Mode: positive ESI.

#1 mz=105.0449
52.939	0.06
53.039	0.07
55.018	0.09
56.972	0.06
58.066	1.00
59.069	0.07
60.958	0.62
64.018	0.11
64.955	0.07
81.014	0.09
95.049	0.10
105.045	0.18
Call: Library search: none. No formula scored well. Retention time: 7.3 min.

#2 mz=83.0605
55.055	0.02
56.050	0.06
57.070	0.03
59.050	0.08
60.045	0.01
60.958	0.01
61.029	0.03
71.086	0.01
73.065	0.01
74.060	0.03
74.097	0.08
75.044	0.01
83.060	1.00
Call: Tentative composition C4H7N2+. Retention time: 7.4 min.

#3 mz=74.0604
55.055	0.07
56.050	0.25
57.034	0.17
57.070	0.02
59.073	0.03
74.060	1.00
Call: Tentative composition C3H8NO+. Estimated probability 0.89. Retention time: 7.4 min.
Fragment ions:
  74.060 C3H8NO+ precursor
  57.034 C3H5O+ loss of NH3
  56.050 C3H6N+ loss of H2O
Structure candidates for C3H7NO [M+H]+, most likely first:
  2-aminoprop-2-en-1-ol, C=C(N)CO 0.15
  N-Methylacetamide, CNC(C)=O 0.11
  Propanamide, CCC(N)=O 0.09
  3-aminoprop-2-en-1-ol, NC=CCO 0.08
  Aminoacetone, CC(=O)CN 0.07
  other 0.50

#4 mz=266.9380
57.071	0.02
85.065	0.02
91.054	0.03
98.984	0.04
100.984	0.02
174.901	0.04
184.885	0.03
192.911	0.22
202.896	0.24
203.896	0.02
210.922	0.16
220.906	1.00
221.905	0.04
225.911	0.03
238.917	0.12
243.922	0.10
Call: Likely inorganic or metal-containing ion. Estimated probability 0.80. Retention time: 7.4 min.

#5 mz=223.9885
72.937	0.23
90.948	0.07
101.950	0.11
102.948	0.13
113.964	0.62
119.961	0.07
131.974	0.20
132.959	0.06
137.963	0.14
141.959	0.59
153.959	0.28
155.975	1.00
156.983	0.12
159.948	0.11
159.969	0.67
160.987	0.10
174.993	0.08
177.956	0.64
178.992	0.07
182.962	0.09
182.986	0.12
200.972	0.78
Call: Likely inorganic or metal-containing ion. Estimated probability 0.80. Retention time: 7.4 min.

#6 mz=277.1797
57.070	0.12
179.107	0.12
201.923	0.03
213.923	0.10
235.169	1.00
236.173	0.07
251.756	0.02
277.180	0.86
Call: [M+H]+ of C17H24O3; a weak lead is (2,6-ditert-butyl-4-formylphenyl) acetate, CC(=O)Oc1c(C(C)(C)C)cc(C=O)cc1C(C)(C)C or something close to it. Estimated probability 0.50. Retention time: 7.4 min.
Fragment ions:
  277.180 C17H25O3+ precursor
  235.169 C15H23O2+ loss of C2H2O
  179.107 C11H15O2+ loss of C6H10O
  57.070 C4H9+
Structure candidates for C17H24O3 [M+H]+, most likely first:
  (2,6-ditert-butyl-4-formylphenyl) acetate, CC(=O)Oc1c(C(C)(C)C)cc(C=O)cc1C(C)(C)C 0.23
  (2,4-ditert-butyl-6-formylphenyl) acetate, CC(=O)Oc1c(C=O)cc(C(C)(C)C)cc1C(C)(C)C 0.05
  (3,6-ditert-butyl-2-formylphenyl) acetate, CC(=O)Oc1c(C(C)(C)C)ccc(C(C)(C)C)c1C=O 0.03
  CC(=O)OC=C1C=C(C(C)(C)C)C(=O)C(C(C)(C)C)=C1 0.03
  other 0.66

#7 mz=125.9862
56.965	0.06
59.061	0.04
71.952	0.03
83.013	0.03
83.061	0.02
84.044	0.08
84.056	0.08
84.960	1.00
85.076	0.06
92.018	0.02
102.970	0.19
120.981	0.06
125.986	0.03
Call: Likely calcium adduct ion: CaC3H4NO2+. Estimated probability 0.65. Retention time: 7.4 min.

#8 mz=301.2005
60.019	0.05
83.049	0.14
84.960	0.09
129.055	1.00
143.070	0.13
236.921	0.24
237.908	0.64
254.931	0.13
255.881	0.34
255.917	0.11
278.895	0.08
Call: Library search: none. No formula scored well. Retention time: 7.4 min.

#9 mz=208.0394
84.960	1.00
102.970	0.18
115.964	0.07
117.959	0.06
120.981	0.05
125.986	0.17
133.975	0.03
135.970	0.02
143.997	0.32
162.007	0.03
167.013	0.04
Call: Likely calcium adduct ion: CaC7H10N3O2+. Estimated probability 0.80. Retention time: 7.5 min.

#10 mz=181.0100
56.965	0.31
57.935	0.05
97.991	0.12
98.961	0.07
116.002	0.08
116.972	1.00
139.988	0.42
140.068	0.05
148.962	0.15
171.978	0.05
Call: Likely inorganic or metal-containing ion. Estimated probability 0.80. Retention time: 7.5 min.

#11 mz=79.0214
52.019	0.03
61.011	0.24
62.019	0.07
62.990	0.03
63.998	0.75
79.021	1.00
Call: [M+H]+ of C2H6OS, probably Dimethyl sulfoxide, C[S+](C)[O-]. A better scan would help confirm this. Estimated probability 0.84. Retention time: 7.5 min.
Fragment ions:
  79.021 C2H7OS+ precursor
  62.990 CH3OS+ loss of CH4
  61.011 C2H5S+ loss of H2O
Structure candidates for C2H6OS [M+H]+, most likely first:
  Dimethyl sulfoxide, C[S+](C)[O-] 0.84
  other 0.16

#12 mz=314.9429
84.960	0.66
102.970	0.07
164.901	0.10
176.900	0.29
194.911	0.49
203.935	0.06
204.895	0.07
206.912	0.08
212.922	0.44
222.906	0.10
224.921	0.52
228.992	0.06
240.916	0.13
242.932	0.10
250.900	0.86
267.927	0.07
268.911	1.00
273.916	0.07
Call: Likely inorganic or metal-containing ion. Estimated probability 0.80. Retention time: 7.5 min.

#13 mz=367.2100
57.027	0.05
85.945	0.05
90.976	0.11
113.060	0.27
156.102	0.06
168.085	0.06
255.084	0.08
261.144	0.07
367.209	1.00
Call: Tentative composition C18H32NaO6+. A better scan would help confirm this. Retention time: 7.5 min.

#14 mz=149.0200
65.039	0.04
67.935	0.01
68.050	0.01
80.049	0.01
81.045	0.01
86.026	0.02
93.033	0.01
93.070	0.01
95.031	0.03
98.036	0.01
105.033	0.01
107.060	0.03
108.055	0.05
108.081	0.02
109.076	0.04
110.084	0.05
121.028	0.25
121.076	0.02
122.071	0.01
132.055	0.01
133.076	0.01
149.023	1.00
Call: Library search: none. No formula scored well. Retention time: 7.5 min.

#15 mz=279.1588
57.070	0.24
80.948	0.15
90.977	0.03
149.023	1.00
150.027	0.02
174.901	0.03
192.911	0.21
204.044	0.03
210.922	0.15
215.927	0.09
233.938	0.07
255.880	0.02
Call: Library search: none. Formula candidates: C16H23O4+ (33% of fragment height). Retention time: 7.6 min.

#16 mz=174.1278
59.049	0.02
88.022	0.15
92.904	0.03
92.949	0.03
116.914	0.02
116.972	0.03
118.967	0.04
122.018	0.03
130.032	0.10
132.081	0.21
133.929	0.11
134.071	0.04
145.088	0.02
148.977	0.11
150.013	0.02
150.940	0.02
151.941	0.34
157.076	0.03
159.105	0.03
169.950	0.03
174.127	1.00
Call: Tentative composition C12H16N+. Retention time: 7.6 min.

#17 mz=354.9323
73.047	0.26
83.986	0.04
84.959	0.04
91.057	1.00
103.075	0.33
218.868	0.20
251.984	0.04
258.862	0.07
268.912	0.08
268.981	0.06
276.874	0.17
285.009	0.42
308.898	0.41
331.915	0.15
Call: Likely inorganic or metal-containing ion. A better scan would help confirm this. Estimated probability 0.78. Retention time: 7.6 min.

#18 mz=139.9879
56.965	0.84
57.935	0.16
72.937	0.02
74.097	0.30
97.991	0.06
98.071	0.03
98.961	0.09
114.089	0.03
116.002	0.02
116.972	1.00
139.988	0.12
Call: Likely inorganic or metal-containing ion. Estimated probability 0.80. Retention time: 7.6 min.

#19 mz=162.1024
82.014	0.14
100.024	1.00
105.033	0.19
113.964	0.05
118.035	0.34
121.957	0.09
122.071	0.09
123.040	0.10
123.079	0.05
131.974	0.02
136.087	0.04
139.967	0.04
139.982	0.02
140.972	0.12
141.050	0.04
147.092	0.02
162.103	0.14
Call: Tentative composition C9H12N3+. The call may need more than this one scan. Some main peaks are unassigned, so the spectrum may be mixed. Retention time: 7.6 min.

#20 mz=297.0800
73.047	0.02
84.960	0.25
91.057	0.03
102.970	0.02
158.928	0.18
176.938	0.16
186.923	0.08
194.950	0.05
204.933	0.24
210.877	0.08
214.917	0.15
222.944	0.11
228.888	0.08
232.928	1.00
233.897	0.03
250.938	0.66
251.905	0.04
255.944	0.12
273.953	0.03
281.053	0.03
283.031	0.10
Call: Likely iron adduct ion: FeC10H25O4S+. Estimated probability 0.56. Retention time: 7.6 min.

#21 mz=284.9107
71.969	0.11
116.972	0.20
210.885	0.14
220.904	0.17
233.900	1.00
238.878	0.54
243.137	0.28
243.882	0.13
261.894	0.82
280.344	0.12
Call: Likely inorganic or metal-containing ion. Estimated probability 0.80. Retention time: 7.6 min.

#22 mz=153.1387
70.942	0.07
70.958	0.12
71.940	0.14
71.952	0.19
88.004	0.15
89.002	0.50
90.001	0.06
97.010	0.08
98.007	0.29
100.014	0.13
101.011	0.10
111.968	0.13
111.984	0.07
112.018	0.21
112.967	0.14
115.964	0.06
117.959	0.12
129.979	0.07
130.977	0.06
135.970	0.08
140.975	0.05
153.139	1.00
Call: Tentative composition C9H17N2+. Another ion of the same compound would help confirm this. Some main peaks are unassigned, so the spectrum may be mixed. Retention time: 7.6 min.

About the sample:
Source given for the study: food fermentation metagenome
Instrument: Q Exactive
Preparation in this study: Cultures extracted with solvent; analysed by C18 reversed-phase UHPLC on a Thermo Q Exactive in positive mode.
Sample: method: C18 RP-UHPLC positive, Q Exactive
Study: cheese cultures - Jan 2018
